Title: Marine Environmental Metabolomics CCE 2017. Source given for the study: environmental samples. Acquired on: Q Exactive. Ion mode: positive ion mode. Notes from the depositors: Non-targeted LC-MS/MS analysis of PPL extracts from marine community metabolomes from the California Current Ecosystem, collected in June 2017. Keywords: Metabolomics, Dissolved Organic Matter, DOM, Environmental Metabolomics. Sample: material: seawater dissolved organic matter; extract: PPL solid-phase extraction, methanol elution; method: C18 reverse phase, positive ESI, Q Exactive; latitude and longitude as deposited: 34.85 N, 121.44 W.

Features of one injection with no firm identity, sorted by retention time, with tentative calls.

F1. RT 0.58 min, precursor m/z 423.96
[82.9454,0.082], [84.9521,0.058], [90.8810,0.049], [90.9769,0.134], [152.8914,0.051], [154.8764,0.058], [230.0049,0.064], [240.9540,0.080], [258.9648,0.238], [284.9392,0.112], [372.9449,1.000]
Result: Likely inorganic or metal-containing ion.

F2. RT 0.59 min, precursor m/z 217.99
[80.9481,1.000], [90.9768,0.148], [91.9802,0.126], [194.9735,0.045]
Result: Likely inorganic or metal-containing ion.

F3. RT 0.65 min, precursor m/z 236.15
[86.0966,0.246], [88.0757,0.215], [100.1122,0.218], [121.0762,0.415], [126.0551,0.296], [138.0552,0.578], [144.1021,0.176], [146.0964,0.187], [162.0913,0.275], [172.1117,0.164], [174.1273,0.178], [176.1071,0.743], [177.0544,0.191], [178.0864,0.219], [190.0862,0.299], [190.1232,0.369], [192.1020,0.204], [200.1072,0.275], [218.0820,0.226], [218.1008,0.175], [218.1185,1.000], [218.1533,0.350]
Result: By mass alone: 174.1273 C12H16N+, 144.1021 C7H14NO2+, 121.0762 C7H9N2+, 100.1122 C6H14N+, 88.0757 C4H10NO+, 86.0966 C5H12N+.

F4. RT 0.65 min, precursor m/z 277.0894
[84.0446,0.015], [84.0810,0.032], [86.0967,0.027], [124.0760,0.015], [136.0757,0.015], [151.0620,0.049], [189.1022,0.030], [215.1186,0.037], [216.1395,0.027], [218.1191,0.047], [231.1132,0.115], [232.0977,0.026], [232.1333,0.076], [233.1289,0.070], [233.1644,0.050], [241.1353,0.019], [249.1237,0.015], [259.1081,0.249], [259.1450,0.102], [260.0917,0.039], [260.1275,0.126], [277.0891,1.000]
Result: By mass alone: 151.0620 C6H7N4O+, 124.0760 C7H10NO+, 86.0967 C5H12N+, 84.0810 C5H10N+, 84.0446 C4H6NO+.

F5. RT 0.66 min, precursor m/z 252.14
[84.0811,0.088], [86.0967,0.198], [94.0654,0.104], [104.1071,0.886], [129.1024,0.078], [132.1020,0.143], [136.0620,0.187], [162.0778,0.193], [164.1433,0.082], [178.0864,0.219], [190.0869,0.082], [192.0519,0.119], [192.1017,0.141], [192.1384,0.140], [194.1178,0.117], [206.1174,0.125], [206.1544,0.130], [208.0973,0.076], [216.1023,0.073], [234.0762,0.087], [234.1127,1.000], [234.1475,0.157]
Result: By mass alone: 164.1433 C11H18N+, 94.0654 C6H8N+, 86.0967 C5H12N+, 84.0811 C5H10N+.

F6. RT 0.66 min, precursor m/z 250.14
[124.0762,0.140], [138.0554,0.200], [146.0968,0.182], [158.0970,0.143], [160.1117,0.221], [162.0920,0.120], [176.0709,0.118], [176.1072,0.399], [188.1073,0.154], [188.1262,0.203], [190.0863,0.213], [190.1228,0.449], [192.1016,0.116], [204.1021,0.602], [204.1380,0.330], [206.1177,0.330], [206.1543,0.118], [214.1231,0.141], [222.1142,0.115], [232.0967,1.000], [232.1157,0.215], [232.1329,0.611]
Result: By mass alone: 124.0762 C7H10NO+.

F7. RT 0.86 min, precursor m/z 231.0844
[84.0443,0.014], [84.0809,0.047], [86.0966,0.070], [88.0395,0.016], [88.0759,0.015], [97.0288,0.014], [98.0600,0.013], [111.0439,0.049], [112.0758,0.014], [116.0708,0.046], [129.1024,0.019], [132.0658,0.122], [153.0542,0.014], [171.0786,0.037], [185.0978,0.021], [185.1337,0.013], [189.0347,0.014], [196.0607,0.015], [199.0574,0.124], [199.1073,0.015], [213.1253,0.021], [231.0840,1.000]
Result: By mass alone: 112.0758 C6H10NO+, 111.0439 C6H7O2+, 98.0600 C5H8NO+, 88.0759 C4H10NO+, 88.0395 C3H6NO2+, 84.0809 C5H10N+, 84.0443 C4H6NO+.

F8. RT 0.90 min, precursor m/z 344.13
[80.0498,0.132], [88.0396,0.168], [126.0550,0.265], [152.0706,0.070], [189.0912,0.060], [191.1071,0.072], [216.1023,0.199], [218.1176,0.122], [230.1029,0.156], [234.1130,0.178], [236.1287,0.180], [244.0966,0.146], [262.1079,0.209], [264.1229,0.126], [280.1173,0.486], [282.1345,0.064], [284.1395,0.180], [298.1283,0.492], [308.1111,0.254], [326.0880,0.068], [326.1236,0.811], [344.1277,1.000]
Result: By mass alone: 152.0706 C8H10NO2+, 126.0550 C6H8NO2+, 88.0396 C3H6NO2+, 80.0498 C5H6N+.

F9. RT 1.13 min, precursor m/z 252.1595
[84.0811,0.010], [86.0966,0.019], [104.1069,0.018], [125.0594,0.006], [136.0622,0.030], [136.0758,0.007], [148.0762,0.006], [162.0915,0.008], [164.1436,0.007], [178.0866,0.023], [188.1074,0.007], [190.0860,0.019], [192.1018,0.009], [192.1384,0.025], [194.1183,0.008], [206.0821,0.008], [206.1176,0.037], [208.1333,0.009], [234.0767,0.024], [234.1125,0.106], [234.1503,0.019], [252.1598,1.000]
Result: By mass alone: 164.1436 C11H18N+, 136.0758 C8H10NO+, 104.1069 C5H14NO+, 86.0966 C5H12N+, 84.0811 C5H10N+.

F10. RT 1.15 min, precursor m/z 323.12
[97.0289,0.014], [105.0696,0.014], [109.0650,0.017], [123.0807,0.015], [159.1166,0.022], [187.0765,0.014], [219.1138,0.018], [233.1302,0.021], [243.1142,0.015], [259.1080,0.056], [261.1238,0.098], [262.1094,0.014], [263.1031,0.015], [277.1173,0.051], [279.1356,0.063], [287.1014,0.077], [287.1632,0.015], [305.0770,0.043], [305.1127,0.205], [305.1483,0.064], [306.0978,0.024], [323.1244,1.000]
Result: By mass alone: 159.1166 C12H15+, 123.0807 C8H11O+, 109.0650 C7H9O+, 105.0696 C8H9+, 97.0289 C5H5O2+.

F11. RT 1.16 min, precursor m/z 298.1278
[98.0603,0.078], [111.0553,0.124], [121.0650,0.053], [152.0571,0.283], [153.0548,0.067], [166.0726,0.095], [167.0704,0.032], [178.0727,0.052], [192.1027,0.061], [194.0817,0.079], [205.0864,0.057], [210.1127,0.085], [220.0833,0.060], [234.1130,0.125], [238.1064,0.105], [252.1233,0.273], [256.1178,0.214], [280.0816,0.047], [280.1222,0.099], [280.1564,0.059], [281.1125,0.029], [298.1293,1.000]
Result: By mass alone: 166.0726 C6H8N5O+, 153.0548 C8H9O3+, 121.0650 C8H9O+, 111.0553 C5H7N2O+, 98.0603 C5H8NO+.

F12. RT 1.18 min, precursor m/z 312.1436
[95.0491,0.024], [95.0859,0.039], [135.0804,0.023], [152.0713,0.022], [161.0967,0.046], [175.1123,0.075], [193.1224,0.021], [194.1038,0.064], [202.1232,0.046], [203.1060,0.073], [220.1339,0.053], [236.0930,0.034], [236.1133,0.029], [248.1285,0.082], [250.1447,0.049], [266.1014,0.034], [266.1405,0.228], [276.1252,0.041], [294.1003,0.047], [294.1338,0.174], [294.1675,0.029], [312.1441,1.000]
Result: By mass alone: 152.0713 C8H10NO2+, 135.0804 C9H11O+, 95.0859 C7H11+, 95.0491 C6H7O+.

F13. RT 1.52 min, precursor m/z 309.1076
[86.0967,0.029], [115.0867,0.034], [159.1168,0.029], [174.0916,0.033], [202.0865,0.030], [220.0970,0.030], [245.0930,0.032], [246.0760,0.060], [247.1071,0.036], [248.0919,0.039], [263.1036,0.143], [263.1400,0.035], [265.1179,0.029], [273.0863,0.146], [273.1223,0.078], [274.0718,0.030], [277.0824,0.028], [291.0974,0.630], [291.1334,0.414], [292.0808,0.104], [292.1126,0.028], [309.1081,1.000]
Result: By mass alone: 115.0867 C5H11N2O+.

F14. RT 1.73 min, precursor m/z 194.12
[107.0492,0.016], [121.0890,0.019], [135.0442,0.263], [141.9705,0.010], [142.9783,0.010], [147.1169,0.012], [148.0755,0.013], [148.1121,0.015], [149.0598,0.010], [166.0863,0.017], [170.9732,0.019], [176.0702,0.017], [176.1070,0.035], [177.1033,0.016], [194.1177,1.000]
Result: No annotation.

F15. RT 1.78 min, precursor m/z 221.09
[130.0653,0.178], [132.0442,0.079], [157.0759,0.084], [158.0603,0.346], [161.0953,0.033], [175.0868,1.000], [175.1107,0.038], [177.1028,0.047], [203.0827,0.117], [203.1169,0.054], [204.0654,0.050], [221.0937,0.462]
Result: By mass alone: 157.0759 C10H9N2+.
